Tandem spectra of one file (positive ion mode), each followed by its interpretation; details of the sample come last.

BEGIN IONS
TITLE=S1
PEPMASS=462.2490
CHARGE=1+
95.0860 268 C7H11+
105.0703 273 C8H9+
107.0861 294 C8H11+
109.0653 302 C7H9O+
145.1011 349 C11H13+
147.1166 280 C11H15+
161.0961 272 C11H13O+
167.0710 287 C9H11O3+
173.0956 313 C12H13O+
300.1606 298 C18H22NO3+
318.1689 336
413.1991 303
444.2399 999 C25H34NO6+
462.2505 361 C25H36NO7+ precursor
END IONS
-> Best ion formula, uncertain: C25H36NO7+. Observed at 8.9 min.
Structure candidates for C25H35NO7 [M+H]+, most likely first: iso-Lankacidinol, CC1=CCC(O)C=CC(C)=CC(NC(=O)C(C)O)C2(C)C(=O)OC(CC(O)C=C1)C(C)C2=O: 0.20; CC(=O)OC1CCC2(C=NO)C3CCC4(C)C(C5=CC(=O)OC5)CCC4(O)C3CCC2(O)C1: 0.04; not listed: 0.76

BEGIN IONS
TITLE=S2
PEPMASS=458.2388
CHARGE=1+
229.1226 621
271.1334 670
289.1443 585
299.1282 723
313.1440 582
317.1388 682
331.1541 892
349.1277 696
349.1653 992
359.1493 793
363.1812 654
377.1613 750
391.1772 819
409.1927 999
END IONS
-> Likely formula C22H32O9 ([M+NH4]+, ion C22H36NO9+). Observed at 9.1 min.

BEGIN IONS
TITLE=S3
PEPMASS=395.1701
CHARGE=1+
215.1066 666 C14H15O2+
229.1223 729 C15H17O2+
243.1014 723 C15H15O3+
257.1168 999
271.1328 676 C17H19O3+
275.1278 641 C16H19O4+
285.1122 982 C17H17O4+
299.1279 640 C18H19O4+
299.1644 627 C19H23O3+
303.1231 805 C17H19O5+
317.1384 783 C18H21O5+
345.1331 609 C19H21O6+
363.1414 610
395.1693 843 C20H27O8+ precursor
END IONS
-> Likely formula C20H26O8 ([M+H]+, ion C20H27O8+). Observed at 7.6 min.

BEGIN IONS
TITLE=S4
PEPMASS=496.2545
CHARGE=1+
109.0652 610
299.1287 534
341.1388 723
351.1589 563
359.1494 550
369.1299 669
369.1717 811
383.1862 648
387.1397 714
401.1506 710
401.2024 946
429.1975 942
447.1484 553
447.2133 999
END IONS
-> Best ion formula, uncertain: C25H38NO9+. This scan alone may not settle the call. Observed at 8.6 min.

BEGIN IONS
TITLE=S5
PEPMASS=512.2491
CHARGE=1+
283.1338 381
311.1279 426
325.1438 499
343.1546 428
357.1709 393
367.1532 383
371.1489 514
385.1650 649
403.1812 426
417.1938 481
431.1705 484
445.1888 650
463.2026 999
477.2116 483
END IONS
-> Likely formula C25H34O10 ([M+NH4]+, ion C25H38NO10+). Observed at 8.6 min.

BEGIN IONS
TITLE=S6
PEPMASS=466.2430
93.0705 439 C7H9+
107.0859 552 C8H11+
311.1648 555
325.1803 439 C21H25O3+
339.1600 589 C21H23O4+
343.1537 470
353.1749 455 C22H25O4+
357.1702 590 C21H25O5+
371.1872 870 C22H27O5+
389.1549 497
399.1826 910 C23H27O6+
417.1979 999
431.2074 867 C24H31O7+
449.2243 536
END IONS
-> Likely formula C24H32O8 ([M+NH4]+, ion C24H36NO8+). Observed at 8.8 min.

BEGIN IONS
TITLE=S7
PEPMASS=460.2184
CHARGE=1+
231.1015 638 C14H15O3+
245.1171 607 C15H17O3+
259.0969 624
273.1126 846
291.1235 602
301.1074 783
305.1391 535
319.1177 722
333.1336 833 C18H21O6+
347.1121 519 C18H19O7+
351.1441 947 C18H23O7+
379.1385 801 C19H23O8+
393.1522 624
411.1658 999 C20H27O9+
END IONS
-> Best ion formula, uncertain: C21H34NO10+. Observed at 8.5 min.

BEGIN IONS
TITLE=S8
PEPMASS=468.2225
253.1228 480 C17H17O2+
295.1331 576
313.1441 741
327.1596 609 C20H23O4+
341.1391 799 C20H21O5+
355.1541 633 C21H23O5+
359.1496 504 C20H23O6+
373.1266 503
373.1654 866 C21H25O6+
391.1802 552
401.1610 734 C22H25O7+
419.1766 999
433.1861 793 C23H29O8+
451.2025 601
END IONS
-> Likely formula C23H30O9 ([M+NH4]+, ion C23H34NO9+). Observed at 7.5 min.

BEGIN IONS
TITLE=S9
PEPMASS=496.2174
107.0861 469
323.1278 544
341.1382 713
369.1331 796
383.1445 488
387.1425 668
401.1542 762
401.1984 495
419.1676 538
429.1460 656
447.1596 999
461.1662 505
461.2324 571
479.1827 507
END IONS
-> Likely formula C24H30O10 ([M+NH4]+, ion C24H34NO10+). Observed at 7.7 min.

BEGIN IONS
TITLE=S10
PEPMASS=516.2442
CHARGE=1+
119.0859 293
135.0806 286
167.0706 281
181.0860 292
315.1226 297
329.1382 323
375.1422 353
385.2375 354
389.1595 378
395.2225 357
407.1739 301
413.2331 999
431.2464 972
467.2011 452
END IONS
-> Fragments with one fitting formula: 135.0806 C9H11O+, 119.0859 C9H11+. Observed at 8.6 min.

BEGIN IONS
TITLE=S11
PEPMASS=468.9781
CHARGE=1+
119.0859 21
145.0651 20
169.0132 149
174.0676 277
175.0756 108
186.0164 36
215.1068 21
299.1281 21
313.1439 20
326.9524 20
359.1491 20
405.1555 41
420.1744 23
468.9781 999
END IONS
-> Fragments with one fitting formula: 119.0859 C9H11+. Observed at 8.2 min.

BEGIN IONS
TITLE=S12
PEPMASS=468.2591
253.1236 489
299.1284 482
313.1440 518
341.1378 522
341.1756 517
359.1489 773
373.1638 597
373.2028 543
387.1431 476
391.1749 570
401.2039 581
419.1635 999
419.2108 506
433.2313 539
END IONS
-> Composition C24H38NO8+; not identified further. Much of the strong signal is not assigned to this ion. Observed at 9.0 min.

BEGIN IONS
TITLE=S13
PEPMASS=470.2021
241.1233 590 C16H17O2+
255.1020 578 C16H15O3+
287.1279 598 C17H19O4+
315.1225 739
315.1591 591 C19H23O4+
343.1170 749
343.1546 785 C20H23O5+
361.1281 906 C19H21O7+
375.1433 912
375.1815 600 C21H27O6+
403.1373 655
403.1758 686
421.1403 999
435.2134 607
END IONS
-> Likely formula C22H28O10 ([M+NH4]+, ion C22H32NO10+). Observed at 7.7 min.

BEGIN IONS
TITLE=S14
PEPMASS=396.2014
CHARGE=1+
121.1015 133 C9H13+
159.1169 160 C12H15+
221.1537 217 C14H21O2+
229.1224 128 C15H17O2+
245.1536 143 C16H21O2+
247.1329 113 C15H19O3+
301.1432 131 C18H21O4+
319.1541 107 C18H23O5+
329.1378 104
329.1751 110
347.1486 134 C19H23O6+
347.1854 999
361.2010 114
379.1748 157 C20H27O7+
END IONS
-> Likely formula C20H26O7 ([M+NH4]+, ion C20H30NO7+). Observed at 8.6 min.

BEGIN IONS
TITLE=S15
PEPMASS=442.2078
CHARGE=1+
273.1121 639
287.1280 774
301.1074 621
315.1223 774 C18H19O5+
315.1592 815 C19H23O4+
333.1331 898 C18H21O6+
333.1704 601 C19H25O5+
343.1541 640 C20H23O5+
347.1488 815 C19H23O6+
347.1861 766 C20H27O5+
365.1590 727
375.1810 775
393.1534 999
393.1922 678
END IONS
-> Likely formula C21H28O9 ([M+NH4]+, ion C21H32NO9+). Observed at 8.8 min.

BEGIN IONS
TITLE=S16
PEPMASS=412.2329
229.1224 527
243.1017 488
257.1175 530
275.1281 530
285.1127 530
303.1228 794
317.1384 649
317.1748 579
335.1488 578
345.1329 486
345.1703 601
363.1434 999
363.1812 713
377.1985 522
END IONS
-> Likely formula C21H30O7 ([M+NH4]+, ion C21H34NO7+). Observed at 8.8 min.

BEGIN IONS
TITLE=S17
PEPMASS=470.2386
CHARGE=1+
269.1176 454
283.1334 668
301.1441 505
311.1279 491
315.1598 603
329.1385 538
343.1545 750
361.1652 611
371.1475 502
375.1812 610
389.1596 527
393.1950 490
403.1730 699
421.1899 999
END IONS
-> Likely formula C23H32O9 ([M+NH4]+, ion C23H36NO9+). Observed at 9.1 min.

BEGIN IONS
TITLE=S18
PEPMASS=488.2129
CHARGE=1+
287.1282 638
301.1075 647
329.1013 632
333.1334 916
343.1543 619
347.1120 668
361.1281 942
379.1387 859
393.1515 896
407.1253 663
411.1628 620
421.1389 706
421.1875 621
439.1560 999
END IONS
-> Best ion formula, uncertain: C22H34NO11+. Observed at 7.6 min.

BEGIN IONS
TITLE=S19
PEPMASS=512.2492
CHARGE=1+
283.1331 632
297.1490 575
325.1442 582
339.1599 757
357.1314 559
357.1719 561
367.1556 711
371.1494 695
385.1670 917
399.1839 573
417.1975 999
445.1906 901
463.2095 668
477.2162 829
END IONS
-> Best ion formula, uncertain: C25H38NO10+. This scan alone may not settle the call. Observed at 8.1 min.

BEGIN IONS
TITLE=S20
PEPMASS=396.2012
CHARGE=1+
209.1534 85 C13H21O2+
231.1015 243 C14H15O3+
245.1171 129 C15H17O3+
255.1014 153
273.1847 84 C18H25O2+
287.1276 70 C17H19O4+
291.1952 71 C18H27O3+
301.1797 126 C19H25O3+
305.1382 999 C17H21O5+
319.1537 65 C18H23O5+
319.1904 66 C19H27O4+
347.1853 305
361.2006 63
379.2138 143
END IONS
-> Likely formula C20H26O7 ([M+NH4]+, ion C20H30NO7+). Observed at 9.3 min.
Structure candidates for C20H26O7 [M+NH4]+, most likely first: COC(=O)CC1OC(=O)C=C2C3(C)CCCC(C)(C(C)=O)C3C(O)C3OC213: 0.12; not listed: 0.88

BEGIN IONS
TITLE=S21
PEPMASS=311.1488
114.0917 251
173.0961 139 C12H13O+
177.0910 195 C11H13O2+
191.1068 149 C12H15O2+
197.2013 254
198.1854 187
201.0910 118 C13H13O2+
205.0860 469 C12H13O3+
209.1169 117 C12H17O3+
219.1015 199 C13H15O3+
247.0965 166 C14H15O4+
251.1276 216 C14H19O4+
279.1233 125 C15H19O5+
293.2586 999
END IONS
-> Likely formula C16H22O6 ([M+H]+, ion C16H23O6+). Observed at 7.8 min.
Structure candidates for C16H22O6 [M+H]+, most likely first: COC(=O)CCc1oc(CCCC(C)=O)c(C)c1C(=O)OC: 0.13; trimethyl 6,7-dimethylidenecyclooctane-1,1,4-tricarboxylate, C=C1CC(C(=O)OC)CCC(C(=O)OC)(C(=O)OC)CC1=C: 0.03; not listed: 0.84

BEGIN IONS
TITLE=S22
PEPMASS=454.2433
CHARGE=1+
285.1488 511
299.1281 425
299.1647 573
313.1433 433
327.1596 802 C20H23O4+
345.1327 436
345.1704 692 C20H25O5+
355.1543 469 C21H23O5+
359.1858 874 C21H27O5+
373.1648 501 C21H25O6+
387.1797 739 C22H27O6+
405.1510 428
405.1954 999
419.2077 518 C23H31O7+
END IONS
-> Likely formula C23H32O8 ([M+NH4]+, ion C23H36NO8+). Observed at 9.2 min.

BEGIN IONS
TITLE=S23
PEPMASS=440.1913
285.1125 528
285.1486 595 C18H21O3+
299.1645 507 C19H23O3+
313.1437 689 C19H21O4+
327.1597 604 C20H23O4+
331.1178 518 C18H19O6+
345.1328 657
345.1704 880 C20H25O5+
363.1435 546 C19H23O7+
373.1653 866
391.1373 840
391.1767 789
405.1519 506
405.1918 999
END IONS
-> Likely formula C21H26O9 ([M+NH4]+, ion C21H30NO9+). Observed at 7.6 min.

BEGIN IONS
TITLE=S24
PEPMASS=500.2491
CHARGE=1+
107.0859 274 C8H11+
123.0807 999 C8H11O+
271.1331 306 C17H19O3+
299.1275 292
313.1430 336
341.1379 328
359.1492 397
373.1653 418 C21H25O6+
391.1789 342
401.1578 298
405.1926 265 C22H29O7+
419.1693 360
433.1825 378
451.2014 507
END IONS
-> Likely formula C24H34O10 ([M+NH4]+, ion C24H38NO10+). Observed at 9.2 min.

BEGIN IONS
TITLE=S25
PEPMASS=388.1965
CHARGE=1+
173.0962 654 C12H13O+
191.1066 407 C12H15O2+
201.0911 335 C13H13O2+
205.1224 665 C13H17O2+
215.1069 422
219.1017 999
233.1172 854
261.1122 732 C15H17O4+
279.1227 603 C15H19O5+
289.1072 320 C16H17O5+
293.1379 897
321.1332 578 C17H21O6+
339.1440 582 C17H23O7+
353.1596 533 C18H25O7+
END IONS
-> Likely formula C18H26O8 ([M+NH4]+, ion C18H30NO8+). Observed at 7.4 min.

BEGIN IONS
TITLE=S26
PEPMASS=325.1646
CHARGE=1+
145.1014 222 C11H13+
159.1169 275 C12H15+
173.0965 241 C12H13O+
187.1118 361 C13H15O+
191.1068 170 C12H15O2+
205.1224 339 C13H17O2+
215.1070 591 C14H15O2+
219.1375 272
233.1172 999 C14H17O3+
247.1330 343 C15H19O3+
261.1125 173 C15H17O4+
265.1443 202 C15H21O4+
275.1284 179 C16H19O4+
293.1388 904 C16H21O5+
END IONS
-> Likely formula C17H24O6 ([M+H]+, ion C17H25O6+). Observed at 9.0 min.

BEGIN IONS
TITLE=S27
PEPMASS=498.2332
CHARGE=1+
283.1331 675
311.1277 772
325.1436 615
329.1385 661
339.1231 493
343.1546 755
357.1337 550
371.1487 868 C21H23O6+
389.1600 879 C21H25O7+
399.1409 649
403.1743 946
417.1516 551
431.1645 899
449.1809 999 C23H29O9+
END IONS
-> Best ion formula, uncertain: C24H36NO10+. Observed at 8.3 min.

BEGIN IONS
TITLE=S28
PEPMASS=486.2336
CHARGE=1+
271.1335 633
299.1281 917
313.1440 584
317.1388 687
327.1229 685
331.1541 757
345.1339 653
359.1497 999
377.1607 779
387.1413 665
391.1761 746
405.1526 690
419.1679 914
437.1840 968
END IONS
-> Composition C23H36NO10+; not identified further. This scan alone may not settle the call. Observed at 8.5 min.

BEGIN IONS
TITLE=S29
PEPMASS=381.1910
157.1012 343 C12H13+
201.0916 390 C13H13O2+
215.1071 373 C14H15O2+
217.1225 351 C14H17O2+
229.1223 565 C15H17O2+
243.1017 363
243.1380 574 C16H19O2+
257.1169 669
271.1330 546 C17H19O3+
275.1280 999 C16H19O4+
289.1439 641 C17H21O4+
303.1595 418 C18H23O4+
317.1384 575 C18H21O5+
349.1649 549 C19H25O6+
END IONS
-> Likely formula C20H28O7 ([M+H]+, ion C20H29O7+). Observed at 8.9 min.

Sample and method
Source given for the study: environmental samples
Instrument: Q Exactive
Preparation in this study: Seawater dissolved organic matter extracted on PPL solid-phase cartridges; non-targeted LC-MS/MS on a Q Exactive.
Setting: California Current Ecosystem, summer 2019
Extract: PPL solid-phase extraction
Material: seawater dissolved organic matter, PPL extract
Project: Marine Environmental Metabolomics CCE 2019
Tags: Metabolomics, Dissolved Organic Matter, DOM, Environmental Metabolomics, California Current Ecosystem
